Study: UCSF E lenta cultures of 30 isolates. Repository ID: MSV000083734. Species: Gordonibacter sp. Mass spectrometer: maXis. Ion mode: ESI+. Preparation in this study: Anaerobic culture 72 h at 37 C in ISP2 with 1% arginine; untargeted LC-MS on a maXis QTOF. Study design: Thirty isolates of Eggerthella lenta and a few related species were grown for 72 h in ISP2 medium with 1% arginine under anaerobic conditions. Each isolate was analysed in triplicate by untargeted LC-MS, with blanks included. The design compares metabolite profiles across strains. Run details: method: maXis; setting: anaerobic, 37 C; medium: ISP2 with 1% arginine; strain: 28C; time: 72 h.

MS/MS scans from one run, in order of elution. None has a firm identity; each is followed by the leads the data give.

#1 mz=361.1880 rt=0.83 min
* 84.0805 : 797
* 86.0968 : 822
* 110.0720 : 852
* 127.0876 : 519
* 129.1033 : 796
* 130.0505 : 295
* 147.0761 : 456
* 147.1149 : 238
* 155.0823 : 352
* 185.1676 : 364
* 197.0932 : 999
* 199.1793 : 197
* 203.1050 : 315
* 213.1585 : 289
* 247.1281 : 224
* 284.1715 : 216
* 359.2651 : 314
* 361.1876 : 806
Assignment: Fragments with one fitting formula: 147.0761 C5H11N2O3+, 130.0505 C5H8NO3+, 129.1033 C6H13N2O+, 127.0876 C6H11N2O+, 86.0968 C5H12N+, 84.0805 C5H10N+. Commonly read as 86.0968 (leucine or isoleucine immonium), 84.0805 (lysine or pipecolate immonium), though other structures fit.

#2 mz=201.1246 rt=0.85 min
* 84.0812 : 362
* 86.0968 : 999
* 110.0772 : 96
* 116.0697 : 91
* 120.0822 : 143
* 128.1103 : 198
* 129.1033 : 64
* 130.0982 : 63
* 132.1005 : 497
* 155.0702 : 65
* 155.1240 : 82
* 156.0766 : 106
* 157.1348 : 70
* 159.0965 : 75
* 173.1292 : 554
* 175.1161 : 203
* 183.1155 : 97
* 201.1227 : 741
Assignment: Ion formula probably C9H17N2O3+.
Peak assignments: m/z 201.1227 C9H17N2O3+ precursor; m/z 173.1292 C8H17N2O2+ loss of CO; m/z 157.1348 C8H17N2O+ loss of CO2; m/z 155.0702 C8H11O3+ loss of CH6N2; m/z 129.1033 C6H13N2O+ loss of C3H4O2; m/z 86.0968 C5H12N+; m/z 84.0812 C5H10N+

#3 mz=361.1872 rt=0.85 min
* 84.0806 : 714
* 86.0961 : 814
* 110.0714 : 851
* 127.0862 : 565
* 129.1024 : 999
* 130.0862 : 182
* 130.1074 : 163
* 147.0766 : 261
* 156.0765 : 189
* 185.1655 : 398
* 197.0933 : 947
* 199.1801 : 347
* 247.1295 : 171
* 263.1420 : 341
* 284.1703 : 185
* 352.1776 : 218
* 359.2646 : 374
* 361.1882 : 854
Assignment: Fragments with one fitting formula: 156.0765 C6H10N3O2+, 147.0766 C5H11N2O3+, 86.0961 C5H12N+, 84.0806 C5H10N+. Commonly read as 86.0961 (leucine or isoleucine immonium), 84.0806 (lysine or pipecolate immonium), though other structures fit. Ranked ion formulas (unconfirmed): C18H25N4O4+ (74% of fragment height).

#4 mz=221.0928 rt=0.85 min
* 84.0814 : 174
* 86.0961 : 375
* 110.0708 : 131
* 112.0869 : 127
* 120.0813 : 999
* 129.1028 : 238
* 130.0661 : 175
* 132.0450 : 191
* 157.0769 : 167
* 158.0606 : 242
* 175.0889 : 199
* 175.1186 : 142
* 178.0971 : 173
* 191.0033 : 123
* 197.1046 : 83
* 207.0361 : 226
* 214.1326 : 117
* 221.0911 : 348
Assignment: Ion C11H13N2O3+, likely [M+H]+ of C11H12N2O3; structure open.
Peak assignments: m/z 221.0911 C11H13N2O3+ precursor; m/z 158.0606 C10H8NO+ loss of CH5NO2; m/z 157.0769 C10H9N2+ loss of CH2O2 + H2O; m/z 132.0450 C8H6NO+ loss of C3H7NO2; m/z 130.0661 C9H8N+ loss of C2H5NO3; m/z 120.0813 C8H10N+; m/z 84.0814 C5H10N+

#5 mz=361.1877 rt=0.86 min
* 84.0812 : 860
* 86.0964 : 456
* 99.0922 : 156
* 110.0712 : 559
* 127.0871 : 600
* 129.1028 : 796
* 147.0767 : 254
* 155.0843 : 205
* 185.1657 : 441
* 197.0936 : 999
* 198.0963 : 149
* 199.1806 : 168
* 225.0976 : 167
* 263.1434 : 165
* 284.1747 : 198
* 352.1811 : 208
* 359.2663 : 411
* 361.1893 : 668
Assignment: Fragments with one fitting formula: 147.0767 C5H11N2O3+, 129.1028 C6H13N2O+, 127.0871 C6H11N2O+, 110.0712 C5H8N3+, 99.0922 C5H11N2+, 86.0964 C5H12N+, 84.0812 C5H10N+. Commonly read as 110.0712 (histidine immonium), 86.0964 (leucine or isoleucine immonium), 84.0812 (lysine or pipecolate immonium), though other structures fit. Ranked ion formulas (unconfirmed): C18H25N4O4+ (73% of fragment height).

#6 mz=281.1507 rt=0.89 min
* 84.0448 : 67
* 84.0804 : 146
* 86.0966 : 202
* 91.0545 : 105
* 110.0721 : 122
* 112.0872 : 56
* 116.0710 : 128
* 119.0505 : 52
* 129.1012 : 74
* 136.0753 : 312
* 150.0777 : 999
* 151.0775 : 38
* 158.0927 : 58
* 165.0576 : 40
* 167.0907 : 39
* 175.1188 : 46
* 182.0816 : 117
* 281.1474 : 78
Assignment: Ion formula probably C14H21N2O4+.
Peak assignments: m/z 281.1474 C14H21N2O4+ precursor; m/z 182.0816 C9H12NO3+ loss of C5H9NO; m/z 136.0753 C8H10NO+; m/z 116.0710 C5H10NO2+; m/z 91.0545 C7H7+; m/z 86.0966 C5H12N+; m/z 84.0804 C5H10N+; m/z 84.0448 C4H6NO+
Structure candidates for C14H20N2O4 [M+H]+, most likely first: Val-Tyr, CC(C)C(N)C(=O)NC(Cc1ccc(O)cc1)C(=O)O (0.08); Tyrosyl-Valine, CC(C)C(NC(=O)C(N)Cc1ccc(O)cc1)C(=O)O (0.03); other (0.89)

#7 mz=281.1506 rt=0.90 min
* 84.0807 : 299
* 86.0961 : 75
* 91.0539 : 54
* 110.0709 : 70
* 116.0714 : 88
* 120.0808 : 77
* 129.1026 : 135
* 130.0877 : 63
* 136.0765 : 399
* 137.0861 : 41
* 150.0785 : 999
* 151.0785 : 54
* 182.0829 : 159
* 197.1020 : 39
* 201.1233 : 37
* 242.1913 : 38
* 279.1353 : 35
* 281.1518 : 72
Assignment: Ion formula probably C14H21N2O4+.
Peak assignments: m/z 281.1518 C14H21N2O4+ precursor; m/z 150.0785 C8H10N2O+•; m/z 136.0765 C8H10NO+; m/z 129.1026 C6H13N2O+; m/z 120.0808 C8H10N+; m/z 116.0714 C5H10NO2+; m/z 91.0539 C7H7+; m/z 86.0961 C5H12N+; m/z 84.0807 C5H10N+
Structure candidates for C14H20N2O4 [M+H]+, most likely first: Val-Tyr, CC(C)C(N)C(=O)NC(Cc1ccc(O)cc1)C(=O)O (0.08); Tyrosyl-Valine, CC(C)C(NC(=O)C(N)Cc1ccc(O)cc1)C(=O)O (0.03); other (0.89)

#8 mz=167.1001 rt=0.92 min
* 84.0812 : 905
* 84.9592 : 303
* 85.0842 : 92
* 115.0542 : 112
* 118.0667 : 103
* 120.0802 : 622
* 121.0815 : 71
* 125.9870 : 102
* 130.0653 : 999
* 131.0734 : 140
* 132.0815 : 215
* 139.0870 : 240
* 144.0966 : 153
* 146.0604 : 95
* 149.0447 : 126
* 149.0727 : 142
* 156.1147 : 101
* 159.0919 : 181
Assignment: Not annotated.

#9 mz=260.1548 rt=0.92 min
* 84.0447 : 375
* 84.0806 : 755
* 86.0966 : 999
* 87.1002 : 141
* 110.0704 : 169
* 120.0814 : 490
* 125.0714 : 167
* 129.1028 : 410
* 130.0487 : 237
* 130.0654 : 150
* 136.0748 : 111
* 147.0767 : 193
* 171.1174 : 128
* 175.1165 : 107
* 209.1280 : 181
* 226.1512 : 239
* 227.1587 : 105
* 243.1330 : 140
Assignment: Fragments with one fitting formula: 129.1028 C6H13N2O+, 125.0714 C6H9N2O+.

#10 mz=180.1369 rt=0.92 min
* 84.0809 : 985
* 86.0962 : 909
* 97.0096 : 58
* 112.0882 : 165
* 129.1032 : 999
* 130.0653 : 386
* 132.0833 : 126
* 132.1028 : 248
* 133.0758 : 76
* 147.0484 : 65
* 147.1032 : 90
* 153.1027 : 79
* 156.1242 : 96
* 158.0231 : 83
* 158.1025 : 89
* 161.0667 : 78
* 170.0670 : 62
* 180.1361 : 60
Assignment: Fragments with one fitting formula: 132.1028 C6H14NO2+, 86.0962 C5H12N+, 84.0809 C5H10N+. Commonly read as 86.0962 (leucine or isoleucine immonium), 84.0809 (lysine or pipecolate immonium), though other structures fit.

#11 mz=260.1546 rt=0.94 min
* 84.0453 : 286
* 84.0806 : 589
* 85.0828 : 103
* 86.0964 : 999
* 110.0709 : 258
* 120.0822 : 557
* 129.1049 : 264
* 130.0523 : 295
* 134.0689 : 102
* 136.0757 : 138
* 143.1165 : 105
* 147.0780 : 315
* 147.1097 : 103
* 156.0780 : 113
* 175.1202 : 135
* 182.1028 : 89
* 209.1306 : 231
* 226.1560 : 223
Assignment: Fragments with one fitting formula: 110.0709 C5H8N3+, 84.0453 C4H6NO+. Commonly read as 110.0709 (histidine immonium), 84.0453 (glutamate or glutamine fragment), though other structures fit.

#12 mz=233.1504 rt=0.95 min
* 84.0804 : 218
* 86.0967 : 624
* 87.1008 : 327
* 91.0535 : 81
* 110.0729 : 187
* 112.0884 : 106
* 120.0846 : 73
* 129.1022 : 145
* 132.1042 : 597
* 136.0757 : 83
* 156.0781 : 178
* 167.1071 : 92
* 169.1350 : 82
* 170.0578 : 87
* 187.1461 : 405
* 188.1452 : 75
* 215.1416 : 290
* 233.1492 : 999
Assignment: Composition C10H21N2O4+; not identified further. This scan alone may not settle the call.

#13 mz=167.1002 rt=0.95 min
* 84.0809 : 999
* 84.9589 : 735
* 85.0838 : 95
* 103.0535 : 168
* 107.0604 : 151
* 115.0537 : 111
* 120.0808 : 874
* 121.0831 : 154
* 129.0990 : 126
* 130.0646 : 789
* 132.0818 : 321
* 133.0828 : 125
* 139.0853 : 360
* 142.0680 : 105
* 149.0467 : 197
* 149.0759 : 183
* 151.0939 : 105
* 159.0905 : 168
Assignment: Unassigned.

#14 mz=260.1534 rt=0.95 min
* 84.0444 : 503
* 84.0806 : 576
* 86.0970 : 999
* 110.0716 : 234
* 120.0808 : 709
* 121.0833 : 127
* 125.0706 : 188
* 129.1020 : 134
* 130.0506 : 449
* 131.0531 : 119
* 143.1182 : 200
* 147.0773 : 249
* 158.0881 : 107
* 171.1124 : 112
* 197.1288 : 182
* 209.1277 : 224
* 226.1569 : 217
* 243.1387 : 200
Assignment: Fragments with one fitting formula: 86.0970 C5H12N+, 84.0806 C5H10N+, 84.0444 C4H6NO+. Commonly read as 86.0970 (leucine or isoleucine immonium), 84.0806 (lysine or pipecolate immonium), 84.0444 (glutamate or glutamine fragment), though other structures fit.

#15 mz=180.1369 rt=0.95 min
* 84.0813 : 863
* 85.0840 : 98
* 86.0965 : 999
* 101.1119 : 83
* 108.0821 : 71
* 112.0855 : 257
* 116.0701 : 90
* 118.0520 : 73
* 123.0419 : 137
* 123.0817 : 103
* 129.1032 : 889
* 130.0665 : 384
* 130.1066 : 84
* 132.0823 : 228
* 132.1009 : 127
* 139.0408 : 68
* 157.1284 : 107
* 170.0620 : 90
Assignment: Fragments with one fitting formula: 86.0965 C5H12N+, 84.0813 C5H10N+. Commonly read as 86.0965 (leucine or isoleucine immonium), 84.0813 (lysine or pipecolate immonium), though other structures fit.
